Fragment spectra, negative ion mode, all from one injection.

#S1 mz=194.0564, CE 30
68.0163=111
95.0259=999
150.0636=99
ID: Likely formula C8H9N3O3 ([M-H]-, ion C8H8N3O3-). Confidence 0.72. Elutes at 320 s.
Assigned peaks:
m/z 95.0259 C4H3N2O- loss of C4H5NO2

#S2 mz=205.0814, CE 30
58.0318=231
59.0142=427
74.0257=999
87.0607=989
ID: Likely formula C7H14N2O5 ([M-H]-, ion C7H13N2O5-). Confidence 0.72. Elutes at 321 s.
Assigned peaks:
m/z 59.0142 C2H3O2- loss of C5H10N2O3
m/z 74.0257 C2H4NO2- loss of C5H9NO3

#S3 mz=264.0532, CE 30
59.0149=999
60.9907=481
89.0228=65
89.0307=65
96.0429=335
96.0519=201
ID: Small ions: 89.0228 C3H5O3-, 59.0149 C2H3O2-. Formula: undetermined. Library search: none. Elutes at 321 s.

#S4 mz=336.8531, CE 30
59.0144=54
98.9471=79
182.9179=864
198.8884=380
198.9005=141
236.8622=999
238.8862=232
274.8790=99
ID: Likely inorganic or metal-containing ion. Confidence 0.80. Elutes at 321 s.

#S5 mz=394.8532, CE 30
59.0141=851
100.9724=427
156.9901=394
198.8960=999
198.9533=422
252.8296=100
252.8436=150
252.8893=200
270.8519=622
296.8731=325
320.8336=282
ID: Likely inorganic or metal-containing ion. Confidence 0.80. Elutes at 322 s.

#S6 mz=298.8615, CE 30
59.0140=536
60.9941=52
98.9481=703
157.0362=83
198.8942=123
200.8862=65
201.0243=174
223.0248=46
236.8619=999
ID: Likely inorganic or metal-containing ion. Confidence 0.80. Elutes at 322 s.

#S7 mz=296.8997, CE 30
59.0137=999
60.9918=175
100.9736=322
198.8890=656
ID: Likely inorganic or metal-containing ion. A better scan would help confirm this. Confidence 0.77. Elutes at 323 s.

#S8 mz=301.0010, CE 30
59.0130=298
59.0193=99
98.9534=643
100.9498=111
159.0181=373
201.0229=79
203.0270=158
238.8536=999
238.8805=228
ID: Small ions: 59.0130 C2H3O2-. Formula: undetermined. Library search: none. The spectrum may be mixed. Elutes at 323 s.

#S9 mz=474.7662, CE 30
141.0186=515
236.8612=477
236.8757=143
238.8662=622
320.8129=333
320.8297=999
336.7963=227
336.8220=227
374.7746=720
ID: Likely inorganic or metal-containing ion. A better scan would help confirm this. Confidence 0.55. Elutes at 323 s.

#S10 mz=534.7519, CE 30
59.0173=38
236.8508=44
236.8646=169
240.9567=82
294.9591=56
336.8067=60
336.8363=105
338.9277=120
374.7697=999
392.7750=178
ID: Likely inorganic or metal-containing ion. Confidence 0.80. Elutes at 324 s.

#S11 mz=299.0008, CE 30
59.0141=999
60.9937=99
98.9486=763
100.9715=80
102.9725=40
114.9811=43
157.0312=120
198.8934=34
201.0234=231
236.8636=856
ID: Small ions: 59.0141 C2H3O2-. Formula: undetermined. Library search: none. The spectrum may be mixed. Elutes at 325 s.

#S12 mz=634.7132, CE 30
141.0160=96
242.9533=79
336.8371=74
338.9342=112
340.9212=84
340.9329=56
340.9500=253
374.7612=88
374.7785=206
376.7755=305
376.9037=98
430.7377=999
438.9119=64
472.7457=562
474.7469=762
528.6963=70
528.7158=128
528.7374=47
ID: Likely inorganic or metal-containing ion. Confidence 0.80. Elutes at 326 s.

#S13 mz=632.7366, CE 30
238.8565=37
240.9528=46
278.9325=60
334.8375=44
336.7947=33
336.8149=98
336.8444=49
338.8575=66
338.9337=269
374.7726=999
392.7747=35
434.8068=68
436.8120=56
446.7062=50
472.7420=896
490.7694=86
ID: Likely inorganic or metal-containing ion. Confidence 0.80. Elutes at 327 s.

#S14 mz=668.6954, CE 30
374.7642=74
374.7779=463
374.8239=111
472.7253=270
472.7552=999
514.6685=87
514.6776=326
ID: Likely inorganic or metal-containing ion. A better scan would help confirm this. Confidence 0.78. Elutes at 327 s.

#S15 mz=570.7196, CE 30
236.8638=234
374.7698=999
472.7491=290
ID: Likely inorganic or metal-containing ion. A better scan would help confirm this. Confidence 0.78. Elutes at 328 s.

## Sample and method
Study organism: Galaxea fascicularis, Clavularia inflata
Mass spectrometer: ABI Sciex 6600 TripleTOF
Preparation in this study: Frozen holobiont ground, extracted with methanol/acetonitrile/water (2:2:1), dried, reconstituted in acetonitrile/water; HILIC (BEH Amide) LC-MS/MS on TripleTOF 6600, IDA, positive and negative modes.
Run details: time: 72 h; material: whole coral holobiont; treatment: control (27 °C); method: HILIC, negative mode
Data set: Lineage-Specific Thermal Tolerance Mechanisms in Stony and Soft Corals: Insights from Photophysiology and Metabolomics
